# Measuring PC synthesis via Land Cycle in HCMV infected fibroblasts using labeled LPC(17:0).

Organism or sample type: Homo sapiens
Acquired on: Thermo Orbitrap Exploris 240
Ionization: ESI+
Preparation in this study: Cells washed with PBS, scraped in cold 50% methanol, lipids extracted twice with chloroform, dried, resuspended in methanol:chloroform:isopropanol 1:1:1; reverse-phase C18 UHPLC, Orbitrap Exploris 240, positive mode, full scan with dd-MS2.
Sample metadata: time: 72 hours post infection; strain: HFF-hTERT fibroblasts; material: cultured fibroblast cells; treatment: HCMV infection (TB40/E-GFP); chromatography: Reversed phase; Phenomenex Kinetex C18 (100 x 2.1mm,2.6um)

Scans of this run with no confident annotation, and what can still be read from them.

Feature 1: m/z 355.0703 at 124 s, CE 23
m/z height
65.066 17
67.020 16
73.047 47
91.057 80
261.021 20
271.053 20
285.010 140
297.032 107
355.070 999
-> Likely siloxane background ion. Confidence 0.95.

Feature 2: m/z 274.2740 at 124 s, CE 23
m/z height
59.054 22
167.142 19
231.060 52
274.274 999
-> Tentative composition C16H36NO2+.

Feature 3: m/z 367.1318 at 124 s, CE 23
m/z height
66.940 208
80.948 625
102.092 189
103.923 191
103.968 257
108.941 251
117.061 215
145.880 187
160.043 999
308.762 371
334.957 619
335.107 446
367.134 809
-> Ion formula C17H23N2O5S+; adduct and structure open. This scan alone may not settle the call.

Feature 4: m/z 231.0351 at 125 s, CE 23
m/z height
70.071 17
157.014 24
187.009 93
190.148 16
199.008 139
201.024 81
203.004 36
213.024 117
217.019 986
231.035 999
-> Likely metal adduct ion. Confidence 0.51.

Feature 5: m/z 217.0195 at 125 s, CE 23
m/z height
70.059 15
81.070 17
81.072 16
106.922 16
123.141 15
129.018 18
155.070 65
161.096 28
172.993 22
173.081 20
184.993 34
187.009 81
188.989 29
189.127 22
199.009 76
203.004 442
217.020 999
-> Mass differences fit H2O to 199.009, CH2O to 187.009. Formula candidates: C8H10ClN2OS+ 0.88; C7H10N2O2PS+ 0.09. If right, neutral C8H9ClN2OS, [M+H]+. Assuming C8H10ClN2OS+: fragment formulas: 203.004 C7H8ClN2OS+, 199.009 C8H8ClN2S+, 188.989 C6H6ClN2OS+, 187.009 C7H8ClN2S+, 184.993 C7H6ClN2S+, 172.993 C6H6ClN2S+.

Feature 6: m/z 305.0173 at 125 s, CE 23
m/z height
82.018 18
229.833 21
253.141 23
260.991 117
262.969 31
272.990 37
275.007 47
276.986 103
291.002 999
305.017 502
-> Likely metal adduct ion. Confidence 0.82. The spectrum may be mixed.

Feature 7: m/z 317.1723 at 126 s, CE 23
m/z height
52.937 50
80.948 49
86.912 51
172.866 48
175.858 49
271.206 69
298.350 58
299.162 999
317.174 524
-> Tentative composition C17H26NaO4+. Confidence 0.51.
Peaks: m/z 317.174 C17H26NaO4+ precursor; m/z 299.162 C17H24NaO3+ (H2O lost)

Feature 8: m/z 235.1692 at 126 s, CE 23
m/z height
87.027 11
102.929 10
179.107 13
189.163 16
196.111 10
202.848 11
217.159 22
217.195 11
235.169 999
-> Ion formula C15H23O2+; adduct and structure open.

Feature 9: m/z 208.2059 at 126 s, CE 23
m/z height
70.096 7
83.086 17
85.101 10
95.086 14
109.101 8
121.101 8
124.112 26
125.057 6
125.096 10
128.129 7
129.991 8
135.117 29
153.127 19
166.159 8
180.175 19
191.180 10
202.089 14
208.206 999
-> C14H26N+; most likely C14H25N as [M+H]+. No structure assigned. Confidence 0.82.
Structure candidates for C14H25N [M+H]+, most likely first: tetradec-7-enenitrile, CCCCCCC=CCCCCCC#N: 10%; not listed: 90%
Peaks: m/z 208.206 C14H26N+ precursor; m/z 191.180 C14H23+ (NH3 lost); m/z 180.175 C12H22N+ (C2H4 lost); m/z 166.159 C11H20N+ (C3H6 lost); m/z 135.117 C10H15+ (C4H11N lost); m/z 124.112 C8H14N+ (C6H12 lost); m/z 121.101 C9H13+ (C5H13N lost); m/z 109.101 C8H13+ (C6H13N lost); m/z 95.086 C7H11+; m/z 85.101 C6H13+; m/z 83.086 C6H11+

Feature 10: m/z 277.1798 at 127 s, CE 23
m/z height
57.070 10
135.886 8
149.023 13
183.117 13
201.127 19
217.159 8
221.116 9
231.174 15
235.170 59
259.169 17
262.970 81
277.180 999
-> Tentative composition C17H25O3+. This scan alone may not settle the call. Confidence 0.83.
Peaks: m/z 277.180 C17H25O3+ precursor; m/z 259.169 C17H23O2+ (H2O lost); m/z 235.170 C15H23O2+ (C2H2O lost); m/z 231.174 C16H23O+ (CH2O2 lost); m/z 221.116 C13H17O3+ (C4H8 lost); m/z 217.159 C15H21O+ (C2H4O2 lost); m/z 201.127 C14H17O+ (C3H8O2 lost); m/z 183.117 C14H15+ (C3H10O3 lost); m/z 149.023 C8H5O3+; m/z 57.070 C4H9+

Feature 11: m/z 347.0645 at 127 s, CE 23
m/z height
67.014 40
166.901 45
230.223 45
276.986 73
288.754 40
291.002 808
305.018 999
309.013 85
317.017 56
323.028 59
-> Mass differences fit C3H6 to 305.018, C4H8 to 291.002. Formula candidates: C18H20BrO2+ 0.27.

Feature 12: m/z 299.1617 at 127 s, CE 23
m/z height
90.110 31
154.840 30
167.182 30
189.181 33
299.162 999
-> Ion formula C17H24NaO3+; adduct and structure open. This ion alone may not settle the call. The spectrum may be mixed.

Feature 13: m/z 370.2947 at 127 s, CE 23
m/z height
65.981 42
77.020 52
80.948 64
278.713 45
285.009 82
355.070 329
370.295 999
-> Tentative composition C21H40NO4+. This scan alone may not settle the call.

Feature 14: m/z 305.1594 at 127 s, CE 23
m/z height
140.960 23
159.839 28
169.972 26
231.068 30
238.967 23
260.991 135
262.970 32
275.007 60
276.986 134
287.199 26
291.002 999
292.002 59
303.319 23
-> Tentative composition C14H25O7+. This ion alone may not settle the call. Some main peaks are unassigned, so the spectrum may be mixed.

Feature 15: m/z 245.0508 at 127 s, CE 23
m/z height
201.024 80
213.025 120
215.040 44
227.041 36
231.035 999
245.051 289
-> Mass differences fit CH4O to 213.025. Formula candidates: C10H14ClN2OS+ 0.72. If right, neutral C10H13ClN2OS, [M+H]+. Assuming C10H14ClN2OS+: fragments: 231.035 C9H12ClN2OS+, 215.040 C9H12ClN2S+, 213.025 C9H10ClN2S+, 201.024 C8H10ClN2S+.

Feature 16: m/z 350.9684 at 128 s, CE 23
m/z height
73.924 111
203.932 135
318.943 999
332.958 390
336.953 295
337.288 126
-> Likely inorganic or metal-containing ion. Confidence 0.80.

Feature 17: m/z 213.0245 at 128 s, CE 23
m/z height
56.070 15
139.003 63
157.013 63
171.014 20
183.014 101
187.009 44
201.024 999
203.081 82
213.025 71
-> Mass differences fit CH2O to 183.014. Formula candidates: C9H10ClN2S+ 0.18.

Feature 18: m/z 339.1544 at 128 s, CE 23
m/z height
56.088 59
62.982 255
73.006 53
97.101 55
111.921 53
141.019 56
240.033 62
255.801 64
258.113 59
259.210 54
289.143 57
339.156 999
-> Unassigned. The spectrum may be mixed.

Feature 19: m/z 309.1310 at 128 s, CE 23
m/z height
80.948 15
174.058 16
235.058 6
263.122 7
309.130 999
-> Tentative composition C14H22NaO6+. This ion alone may not settle the call.

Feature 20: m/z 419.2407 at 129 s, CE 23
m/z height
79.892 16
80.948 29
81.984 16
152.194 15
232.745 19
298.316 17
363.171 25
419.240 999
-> Tentative composition C22H36NaO6+. This ion alone may not settle the call.

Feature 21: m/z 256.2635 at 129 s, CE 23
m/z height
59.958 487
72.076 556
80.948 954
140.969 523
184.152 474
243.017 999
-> Tentative composition C16H34NO+. Some main peaks are unassigned, so the spectrum may be mixed.

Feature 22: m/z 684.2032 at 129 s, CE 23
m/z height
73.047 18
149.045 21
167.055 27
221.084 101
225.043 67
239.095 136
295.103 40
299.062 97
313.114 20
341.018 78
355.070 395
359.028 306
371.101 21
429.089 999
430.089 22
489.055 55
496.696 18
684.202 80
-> Likely siloxane background ion. Confidence 0.95.

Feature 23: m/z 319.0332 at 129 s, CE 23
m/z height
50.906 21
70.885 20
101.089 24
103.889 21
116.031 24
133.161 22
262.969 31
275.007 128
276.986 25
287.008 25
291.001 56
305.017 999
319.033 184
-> Formula candidates: C8H15O11S+ 0.67. If right, neutral C8H14O11S, [M+H]+. Assuming C8H15O11S+: fragments: 305.017 C7H13O11S+, 291.001 C6H11O11S+, 275.007 C6H11O10S+.

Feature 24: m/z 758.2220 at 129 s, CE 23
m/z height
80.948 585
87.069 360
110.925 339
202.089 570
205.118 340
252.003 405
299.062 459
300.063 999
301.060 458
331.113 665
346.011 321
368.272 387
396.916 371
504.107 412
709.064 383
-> Likely siloxane background ion. This scan alone may not settle the call. Confidence 0.93.

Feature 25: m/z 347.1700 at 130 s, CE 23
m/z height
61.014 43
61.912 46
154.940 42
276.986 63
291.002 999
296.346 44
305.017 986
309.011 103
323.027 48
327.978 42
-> Tentative composition C16H27O8+. This ion alone may not settle the call. Some main peaks are unassigned, so the spectrum may be mixed. The spectrum may be mixed.
